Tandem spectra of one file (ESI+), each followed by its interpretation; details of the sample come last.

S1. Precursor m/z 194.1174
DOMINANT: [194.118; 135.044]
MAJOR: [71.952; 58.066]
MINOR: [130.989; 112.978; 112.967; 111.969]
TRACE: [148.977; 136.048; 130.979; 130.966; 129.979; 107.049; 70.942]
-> Losses from the precursor: C3H9N to 135.044. Peaks explained: 135.044 C8H7O2+, 58.066 C3H8N+. C11H16NO2+; most likely C11H16NO2 as [M]+. No structure assigned. Eluted at 6.9 min.
Candidates for C11H16NO2 [M]+, with the chance of each: (4-carboxyphenyl)methyl-trimethylazanium, C[N+](C)(C)Cc1ccc(C(=O)O)cc1, p=0.48; (3-carboxyphenyl)methyl-trimethylazanium, C[N+](C)(C)Cc1cccc(C(=O)O)c1, p=0.03; not listed, p=0.49

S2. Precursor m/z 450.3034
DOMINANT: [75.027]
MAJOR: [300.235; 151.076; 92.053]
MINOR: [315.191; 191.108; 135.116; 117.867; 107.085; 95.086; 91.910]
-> C26H44NO3S+; most likely C26H43NO3S as [M+H]+. No structure assigned. Eluted at 6.9 min.

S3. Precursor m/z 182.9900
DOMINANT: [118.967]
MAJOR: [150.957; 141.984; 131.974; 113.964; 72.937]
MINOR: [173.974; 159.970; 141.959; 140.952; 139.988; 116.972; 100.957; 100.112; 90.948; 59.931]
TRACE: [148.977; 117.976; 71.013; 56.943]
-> Likely inorganic or metal-containing ion. Eluted at 6.9 min.

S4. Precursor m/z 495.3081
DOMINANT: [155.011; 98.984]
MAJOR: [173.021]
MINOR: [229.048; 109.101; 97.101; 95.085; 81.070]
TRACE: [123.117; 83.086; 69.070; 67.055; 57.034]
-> C24H48O8P+; most likely C24H47O8P as [M+H]+. No structure assigned. Eluted at 6.9 min.

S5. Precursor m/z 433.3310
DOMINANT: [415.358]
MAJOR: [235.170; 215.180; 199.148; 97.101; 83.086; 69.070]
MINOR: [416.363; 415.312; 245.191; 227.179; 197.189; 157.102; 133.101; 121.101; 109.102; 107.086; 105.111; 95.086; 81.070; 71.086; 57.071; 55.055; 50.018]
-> Ion formula C27H45O4+; adduct and structure open. This scan alone may not settle the call. Eluted at 7.0 min.

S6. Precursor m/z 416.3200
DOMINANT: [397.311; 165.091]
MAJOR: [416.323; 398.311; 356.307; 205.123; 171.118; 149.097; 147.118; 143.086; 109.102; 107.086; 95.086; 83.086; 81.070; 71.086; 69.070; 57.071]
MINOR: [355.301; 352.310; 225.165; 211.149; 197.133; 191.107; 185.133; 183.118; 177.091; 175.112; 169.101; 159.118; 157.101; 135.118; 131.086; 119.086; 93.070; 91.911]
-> Losses from the precursor: H2O to 398.311. Low-mass fragments fit 95.086 C7H11+, 71.086 C5H11+, 57.071 C4H9+. Eluted at 7.0 min.

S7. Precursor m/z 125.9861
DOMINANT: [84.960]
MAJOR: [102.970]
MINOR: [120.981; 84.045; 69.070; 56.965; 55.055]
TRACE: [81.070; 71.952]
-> Likely calcium adduct ion: CaC3H4NO2+. Eluted at 7.0 min.

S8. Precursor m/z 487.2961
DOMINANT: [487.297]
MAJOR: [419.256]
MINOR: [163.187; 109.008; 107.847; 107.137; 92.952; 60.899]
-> Tentative composition C26H44N2NaO3S+. This ion alone may not settle the call. Eluted at 6.9 min.

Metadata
Source: Rattus norvegicus
Acquired on: Q Exactive
Preparation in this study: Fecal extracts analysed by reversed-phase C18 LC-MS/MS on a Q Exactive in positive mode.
Treatment: prebiotic diet
Material: feces
Setting: normal light-dark cycle
Dataset: ONR Primary - Rat - fecal
Accession: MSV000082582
